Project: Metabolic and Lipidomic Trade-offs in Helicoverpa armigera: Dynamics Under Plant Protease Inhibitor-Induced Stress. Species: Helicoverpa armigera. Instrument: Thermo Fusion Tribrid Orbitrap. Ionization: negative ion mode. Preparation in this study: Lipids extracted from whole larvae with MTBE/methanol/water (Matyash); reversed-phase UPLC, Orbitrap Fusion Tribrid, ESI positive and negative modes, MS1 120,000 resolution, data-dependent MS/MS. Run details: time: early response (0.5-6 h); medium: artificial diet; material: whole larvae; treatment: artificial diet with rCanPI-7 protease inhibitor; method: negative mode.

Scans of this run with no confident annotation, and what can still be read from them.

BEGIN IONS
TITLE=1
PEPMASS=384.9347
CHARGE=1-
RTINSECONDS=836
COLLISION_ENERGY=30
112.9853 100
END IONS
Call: Likely salt cluster ion: C6O6F9Na2-.

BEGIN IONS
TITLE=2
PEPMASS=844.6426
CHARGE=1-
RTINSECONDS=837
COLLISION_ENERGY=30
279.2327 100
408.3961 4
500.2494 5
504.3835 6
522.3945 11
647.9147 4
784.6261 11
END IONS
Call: A weak lead: PC O-38:2, C46H90NO7P, [M+HCOO]-.
Peak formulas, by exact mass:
279.2327 C18H31O2-
504.3835 C27H55NO5P-
522.3945 C27H57NO6P-
784.6261 C45H87NO7P-

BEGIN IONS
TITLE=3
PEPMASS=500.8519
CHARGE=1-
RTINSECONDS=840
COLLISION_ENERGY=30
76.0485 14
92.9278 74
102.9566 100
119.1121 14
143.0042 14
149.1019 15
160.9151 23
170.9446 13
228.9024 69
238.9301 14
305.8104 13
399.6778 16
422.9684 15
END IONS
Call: Likely inorganic or metal-containing ion.

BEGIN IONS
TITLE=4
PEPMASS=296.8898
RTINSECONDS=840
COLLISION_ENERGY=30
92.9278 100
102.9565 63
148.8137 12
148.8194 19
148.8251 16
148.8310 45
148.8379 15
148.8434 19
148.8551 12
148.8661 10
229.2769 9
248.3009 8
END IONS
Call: Likely inorganic or metal-containing ion. The spectrum may be mixed.

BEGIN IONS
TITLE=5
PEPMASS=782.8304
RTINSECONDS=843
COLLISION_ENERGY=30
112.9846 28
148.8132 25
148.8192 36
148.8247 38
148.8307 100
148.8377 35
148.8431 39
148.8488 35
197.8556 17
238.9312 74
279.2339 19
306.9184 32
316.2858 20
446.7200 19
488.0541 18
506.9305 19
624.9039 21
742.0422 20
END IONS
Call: Likely salt cluster ion: C11H11O22ClNa11-.

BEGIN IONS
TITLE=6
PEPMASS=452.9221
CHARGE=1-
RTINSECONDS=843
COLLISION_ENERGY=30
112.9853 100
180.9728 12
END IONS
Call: Likely salt cluster ion: C7H7O14Na6-.

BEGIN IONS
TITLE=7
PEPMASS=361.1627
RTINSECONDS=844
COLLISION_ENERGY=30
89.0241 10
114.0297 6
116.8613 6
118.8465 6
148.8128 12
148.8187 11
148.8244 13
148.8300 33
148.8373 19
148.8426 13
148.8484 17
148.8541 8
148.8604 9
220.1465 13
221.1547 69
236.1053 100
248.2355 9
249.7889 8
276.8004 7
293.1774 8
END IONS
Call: [M-H+HCOONa]- of C17H26O4; best candidate, uncertain: CC(C)(C)C1=CC(O)(CCC(=O)O)C=C(C(C)(C)C)C1=O. Another ion of the same compound would help confirm this.
Peak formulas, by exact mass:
89.0241 C3H5O3-
220.1465 C14H20O2-•
221.1547 C14H21O2-
236.1053 C13H16O4-•

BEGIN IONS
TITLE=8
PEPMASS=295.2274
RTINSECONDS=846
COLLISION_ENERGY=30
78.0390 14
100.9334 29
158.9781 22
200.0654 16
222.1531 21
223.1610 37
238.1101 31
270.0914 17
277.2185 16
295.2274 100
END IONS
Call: Composition C18H31O3-; not identified further. This scan alone may not settle the call. Much of the strong signal is not assigned to this ion.

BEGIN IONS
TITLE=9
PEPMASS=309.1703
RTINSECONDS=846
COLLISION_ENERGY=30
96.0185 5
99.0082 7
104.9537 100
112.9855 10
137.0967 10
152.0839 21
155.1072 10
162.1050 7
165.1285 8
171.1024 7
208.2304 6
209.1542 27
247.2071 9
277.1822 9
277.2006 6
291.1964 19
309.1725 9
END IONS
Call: Ion formula probably C17H25O5-. The call may need more than this one scan. Much of the strong signal is not assigned to this ion. The spectrum may be mixed.

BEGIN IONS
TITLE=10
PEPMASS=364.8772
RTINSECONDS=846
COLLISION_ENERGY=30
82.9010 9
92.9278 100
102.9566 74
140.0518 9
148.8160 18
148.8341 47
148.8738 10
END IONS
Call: Likely inorganic or metal-containing ion.

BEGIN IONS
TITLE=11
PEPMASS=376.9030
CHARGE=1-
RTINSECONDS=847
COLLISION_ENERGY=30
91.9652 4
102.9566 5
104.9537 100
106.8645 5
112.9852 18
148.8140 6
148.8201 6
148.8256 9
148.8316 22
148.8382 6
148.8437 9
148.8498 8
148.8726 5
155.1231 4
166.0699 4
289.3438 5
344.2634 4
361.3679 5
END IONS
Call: Likely inorganic or metal-containing ion. The spectrum may be mixed.

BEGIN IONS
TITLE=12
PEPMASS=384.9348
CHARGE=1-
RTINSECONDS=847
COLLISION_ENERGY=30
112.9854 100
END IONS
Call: Likely salt cluster ion: C6O6F9Na2-.

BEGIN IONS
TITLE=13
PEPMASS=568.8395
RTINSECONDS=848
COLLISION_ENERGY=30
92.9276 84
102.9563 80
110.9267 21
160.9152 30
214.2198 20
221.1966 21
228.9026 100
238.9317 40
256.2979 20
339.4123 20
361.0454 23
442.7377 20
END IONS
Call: Likely inorganic or metal-containing ion.

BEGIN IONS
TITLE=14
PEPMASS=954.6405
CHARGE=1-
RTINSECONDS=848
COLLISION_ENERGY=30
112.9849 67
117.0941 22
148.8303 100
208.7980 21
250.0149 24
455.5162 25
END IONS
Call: Ion formula probably C50H94NNaO12P-. Another ion of the same compound would help confirm this. Much of the strong signal is not assigned to this ion.

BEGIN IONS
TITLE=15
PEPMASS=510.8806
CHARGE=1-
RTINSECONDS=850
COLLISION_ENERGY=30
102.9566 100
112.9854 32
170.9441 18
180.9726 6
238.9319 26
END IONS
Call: Likely inorganic or metal-containing ion.
